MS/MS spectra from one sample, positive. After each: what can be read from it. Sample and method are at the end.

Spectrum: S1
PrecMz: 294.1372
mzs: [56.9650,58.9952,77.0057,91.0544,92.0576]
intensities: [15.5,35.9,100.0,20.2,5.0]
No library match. Tentative formulas, best first: C12H24NO5S+ 0.82. The first would be C12H23NO5S as [M+H]+. Under C12H24NO5S+: main product ions: 91.0544 C7H7+, 77.0057 C2H5OS+, 58.9952 C2H3S+. CE 80.

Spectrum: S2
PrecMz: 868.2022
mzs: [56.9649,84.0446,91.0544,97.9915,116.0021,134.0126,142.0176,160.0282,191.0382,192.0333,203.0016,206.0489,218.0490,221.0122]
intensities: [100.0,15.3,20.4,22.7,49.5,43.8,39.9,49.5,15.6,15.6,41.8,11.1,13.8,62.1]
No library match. No formula scored well. Low-mass fragments fit 91.0544 C7H7+, 84.0446 C4H6NO+. Commonly read as 91.0544 (benzyl or tropylium), 84.0446 (glutamate or glutamine fragment), though other structures fit. CE 80.

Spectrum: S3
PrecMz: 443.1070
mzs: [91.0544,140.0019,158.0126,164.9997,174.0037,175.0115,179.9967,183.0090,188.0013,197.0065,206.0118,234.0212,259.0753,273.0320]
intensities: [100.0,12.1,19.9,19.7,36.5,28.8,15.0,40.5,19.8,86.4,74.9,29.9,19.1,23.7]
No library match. No formula scored well. Low-mass fragments fit 91.0544 C7H7+. Commonly read as 91.0544 (benzyl or tropylium), though other structures fit. CE 60.

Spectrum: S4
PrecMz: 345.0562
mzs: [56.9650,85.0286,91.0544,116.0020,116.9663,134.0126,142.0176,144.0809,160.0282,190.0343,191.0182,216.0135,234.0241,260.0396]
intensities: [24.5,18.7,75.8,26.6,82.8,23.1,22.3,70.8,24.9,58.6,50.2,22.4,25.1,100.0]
Likely calcium adduct ion: CaC12H19NO6S+. CE 50.

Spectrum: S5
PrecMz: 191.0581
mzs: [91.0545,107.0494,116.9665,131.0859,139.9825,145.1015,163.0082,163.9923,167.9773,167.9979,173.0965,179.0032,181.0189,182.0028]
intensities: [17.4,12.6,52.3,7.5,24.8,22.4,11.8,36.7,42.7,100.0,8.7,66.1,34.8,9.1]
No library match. No formula scored well. CE 20.

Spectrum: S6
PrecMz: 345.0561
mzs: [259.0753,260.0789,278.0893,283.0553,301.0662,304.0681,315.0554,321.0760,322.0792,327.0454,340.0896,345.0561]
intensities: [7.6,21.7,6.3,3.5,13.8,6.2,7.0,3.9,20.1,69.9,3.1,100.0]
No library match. No formula scored well. Precursor loses H2O to 327.0454, CO2 to 301.0662. CE 10.

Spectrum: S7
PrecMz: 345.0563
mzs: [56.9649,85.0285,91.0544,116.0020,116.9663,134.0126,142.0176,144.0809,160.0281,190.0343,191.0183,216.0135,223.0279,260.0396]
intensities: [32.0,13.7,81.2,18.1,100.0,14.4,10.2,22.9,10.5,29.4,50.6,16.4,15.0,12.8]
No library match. No formula scored well. Precursor loses C5H7NO3 to 216.0135. Low-mass fragments fit 144.0809 C10H10N+, 91.0544 C7H7+, 85.0285 C4H5O2+. Commonly read as 91.0544 (benzyl or tropylium), though other structures fit. CE 60.

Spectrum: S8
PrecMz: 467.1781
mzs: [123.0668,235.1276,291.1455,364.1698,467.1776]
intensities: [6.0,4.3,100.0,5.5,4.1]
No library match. No formula scored well. Precursor loses C6H8O6 to 291.1455. Low-mass fragments fit 123.0668 C5H7N4+. CE 30.

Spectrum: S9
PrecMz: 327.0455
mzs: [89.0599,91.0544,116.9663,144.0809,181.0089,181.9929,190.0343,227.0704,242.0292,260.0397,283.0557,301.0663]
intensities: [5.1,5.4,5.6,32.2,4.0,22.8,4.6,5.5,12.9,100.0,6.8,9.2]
Likely metal adduct ion. CE 30.

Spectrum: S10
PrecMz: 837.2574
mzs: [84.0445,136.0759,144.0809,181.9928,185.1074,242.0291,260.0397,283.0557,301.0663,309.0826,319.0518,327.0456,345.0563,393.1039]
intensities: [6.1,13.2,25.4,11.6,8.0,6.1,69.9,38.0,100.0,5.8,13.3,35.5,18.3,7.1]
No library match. No formula scored well. Low-mass fragments fit 144.0809 C10H10N+, 136.0759 C8H10NO+, 84.0445 C4H6NO+. CE 40.

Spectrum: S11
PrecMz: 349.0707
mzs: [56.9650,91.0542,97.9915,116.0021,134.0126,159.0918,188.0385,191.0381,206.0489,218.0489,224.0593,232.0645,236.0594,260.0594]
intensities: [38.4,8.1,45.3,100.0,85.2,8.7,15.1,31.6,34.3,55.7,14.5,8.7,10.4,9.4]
Ion formula C20H13O6+; adduct and structure open. This scan alone may not settle the call. Much of the strong signal is not assigned to this ion. CE 50.

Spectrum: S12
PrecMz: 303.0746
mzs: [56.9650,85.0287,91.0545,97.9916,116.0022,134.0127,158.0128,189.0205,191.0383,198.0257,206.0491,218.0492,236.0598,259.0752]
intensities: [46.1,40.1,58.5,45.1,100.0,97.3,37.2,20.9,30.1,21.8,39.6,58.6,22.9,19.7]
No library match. No formula scored well. Low-mass fragments fit 91.0545 C7H7+, 85.0287 C4H5O2+. Commonly read as 91.0545 (benzyl or tropylium), though other structures fit. CE 40.

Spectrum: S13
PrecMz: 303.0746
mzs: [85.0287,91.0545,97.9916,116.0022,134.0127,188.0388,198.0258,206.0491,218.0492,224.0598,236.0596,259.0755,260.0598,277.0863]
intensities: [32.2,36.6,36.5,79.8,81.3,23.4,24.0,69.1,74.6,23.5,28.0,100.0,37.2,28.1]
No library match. No formula scored well. Low-mass fragments fit 91.0545 C7H7+, 85.0287 C4H5O2+. Commonly read as 91.0545 (benzyl or tropylium), though other structures fit. CE 30.

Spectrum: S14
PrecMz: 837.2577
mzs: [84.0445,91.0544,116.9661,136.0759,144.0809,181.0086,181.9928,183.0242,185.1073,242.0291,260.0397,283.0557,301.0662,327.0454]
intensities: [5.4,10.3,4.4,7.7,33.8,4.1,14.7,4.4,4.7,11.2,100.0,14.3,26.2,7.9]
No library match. No formula scored well. Low-mass fragments fit 144.0809 C10H10N+, 136.0759 C8H10NO+, 91.0544 C7H7+, 84.0445 C4H6NO+. CE 50.

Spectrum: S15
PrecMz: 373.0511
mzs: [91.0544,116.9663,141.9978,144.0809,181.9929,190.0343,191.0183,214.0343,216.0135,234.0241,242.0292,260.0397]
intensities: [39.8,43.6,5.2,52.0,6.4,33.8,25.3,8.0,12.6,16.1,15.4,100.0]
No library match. No formula scored well. Low-mass fragments fit 144.0809 C10H10N+, 91.0544 C7H7+. Commonly read as 91.0544 (benzyl or tropylium), though other structures fit. CE 50.

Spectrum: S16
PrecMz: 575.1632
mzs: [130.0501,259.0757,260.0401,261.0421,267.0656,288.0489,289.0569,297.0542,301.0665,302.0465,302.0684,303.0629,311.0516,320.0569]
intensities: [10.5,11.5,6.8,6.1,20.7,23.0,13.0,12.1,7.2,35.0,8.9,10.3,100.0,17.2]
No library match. No formula scored well. Low-mass fragments fit 130.0501 C5H8NO3+. CE 40.

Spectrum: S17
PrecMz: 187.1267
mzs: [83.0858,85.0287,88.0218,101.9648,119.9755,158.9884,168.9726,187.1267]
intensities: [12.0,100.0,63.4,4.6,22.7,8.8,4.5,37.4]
Tentative composition C9H19N2S+. This spectrum alone may not be enough to confirm it. CE 20.

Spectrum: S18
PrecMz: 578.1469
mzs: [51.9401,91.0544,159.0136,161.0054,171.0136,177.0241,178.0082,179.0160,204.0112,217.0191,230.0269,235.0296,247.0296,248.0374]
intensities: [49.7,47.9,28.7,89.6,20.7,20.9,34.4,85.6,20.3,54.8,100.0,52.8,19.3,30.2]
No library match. No formula scored well. Low-mass fragments fit 91.0544 C7H7+. Commonly read as 91.0544 (benzyl or tropylium), though other structures fit. CE 80.

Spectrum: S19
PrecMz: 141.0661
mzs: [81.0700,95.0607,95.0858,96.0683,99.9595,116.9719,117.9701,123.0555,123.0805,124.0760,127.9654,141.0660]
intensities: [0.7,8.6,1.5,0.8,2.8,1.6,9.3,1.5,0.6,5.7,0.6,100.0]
Likely formula C6H8N2O2 ([M+H]+, ion C6H9N2O2+). CE 15.

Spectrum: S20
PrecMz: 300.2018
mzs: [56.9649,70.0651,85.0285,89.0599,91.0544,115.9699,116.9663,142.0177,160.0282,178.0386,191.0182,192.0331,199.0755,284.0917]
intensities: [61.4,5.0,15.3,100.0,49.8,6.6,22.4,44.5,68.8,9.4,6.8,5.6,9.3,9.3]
Ion formula C12H30NO7+; adduct and structure open. This scan alone may not settle the call. Much of the strong signal is not assigned to this ion. CE 60.

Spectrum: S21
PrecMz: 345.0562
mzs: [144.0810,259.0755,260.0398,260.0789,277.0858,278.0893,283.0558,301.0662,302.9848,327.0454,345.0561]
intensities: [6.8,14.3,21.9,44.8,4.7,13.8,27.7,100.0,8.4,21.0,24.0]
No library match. No formula scored well. Precursor loses H2O to 327.0454, CO2 to 301.0662. Low-mass fragments fit 144.0810 C10H10N+. CE 20.

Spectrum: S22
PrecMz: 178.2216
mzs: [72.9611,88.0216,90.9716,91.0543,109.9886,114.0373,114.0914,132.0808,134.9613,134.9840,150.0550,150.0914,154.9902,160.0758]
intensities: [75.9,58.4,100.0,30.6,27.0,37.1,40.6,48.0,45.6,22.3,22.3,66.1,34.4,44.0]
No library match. No formula scored well. CE 15.

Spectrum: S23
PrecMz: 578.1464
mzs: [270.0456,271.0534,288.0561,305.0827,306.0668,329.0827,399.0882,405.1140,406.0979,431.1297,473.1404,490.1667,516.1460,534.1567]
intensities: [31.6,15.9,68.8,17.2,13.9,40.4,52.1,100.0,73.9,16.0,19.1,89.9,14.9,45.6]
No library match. No formula scored well. Precursor loses CO2 to 534.1567. CE 30.

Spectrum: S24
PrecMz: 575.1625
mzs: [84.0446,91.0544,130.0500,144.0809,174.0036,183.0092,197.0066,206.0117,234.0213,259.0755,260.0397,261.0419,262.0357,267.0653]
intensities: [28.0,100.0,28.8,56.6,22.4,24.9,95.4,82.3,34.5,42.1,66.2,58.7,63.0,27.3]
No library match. No formula scored well. Low-mass fragments fit 144.0809 C10H10N+, 130.0500 C5H8NO3+, 91.0544 C7H7+, 84.0446 C4H6NO+. Commonly read as 91.0544 (benzyl or tropylium), 84.0446 (glutamate or glutamine fragment), though other structures fit. CE 60.

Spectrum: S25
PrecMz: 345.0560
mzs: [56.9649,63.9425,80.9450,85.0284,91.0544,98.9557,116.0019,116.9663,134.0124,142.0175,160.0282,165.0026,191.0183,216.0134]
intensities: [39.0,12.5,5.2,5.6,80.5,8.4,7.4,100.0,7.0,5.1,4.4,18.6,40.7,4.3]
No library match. No formula scored well. Low-mass fragments fit 91.0544 C7H7+, 85.0284 C4H5O2+. Commonly read as 91.0544 (benzyl or tropylium), though other structures fit. CE 80.

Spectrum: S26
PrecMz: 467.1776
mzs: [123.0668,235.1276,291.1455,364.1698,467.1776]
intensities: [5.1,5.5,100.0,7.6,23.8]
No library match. No formula scored well. Precursor loses C6H8O6 to 291.1455. Low-mass fragments fit 123.0668 C5H7N4+. CE 25.

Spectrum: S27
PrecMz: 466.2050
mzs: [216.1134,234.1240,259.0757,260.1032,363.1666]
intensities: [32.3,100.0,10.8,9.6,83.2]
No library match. No formula scored well. CE 30.

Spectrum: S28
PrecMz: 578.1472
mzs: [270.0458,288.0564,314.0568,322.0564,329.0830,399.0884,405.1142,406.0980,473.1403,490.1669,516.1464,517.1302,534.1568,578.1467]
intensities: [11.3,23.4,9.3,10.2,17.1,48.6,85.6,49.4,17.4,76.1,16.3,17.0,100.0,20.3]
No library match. Tentative formulas, best first: C21H28N3O16+ 0.25. Precursor loses CO2 to 534.1568. CE 25.

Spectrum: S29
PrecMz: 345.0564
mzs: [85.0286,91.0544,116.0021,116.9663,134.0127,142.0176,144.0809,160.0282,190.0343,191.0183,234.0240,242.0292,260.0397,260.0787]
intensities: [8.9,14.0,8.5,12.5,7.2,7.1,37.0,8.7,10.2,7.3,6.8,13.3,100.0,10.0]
Likely calcium adduct ion: CaC12H19NO6S+. CE 40.

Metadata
Source given for the study: Homo sapiens
Study: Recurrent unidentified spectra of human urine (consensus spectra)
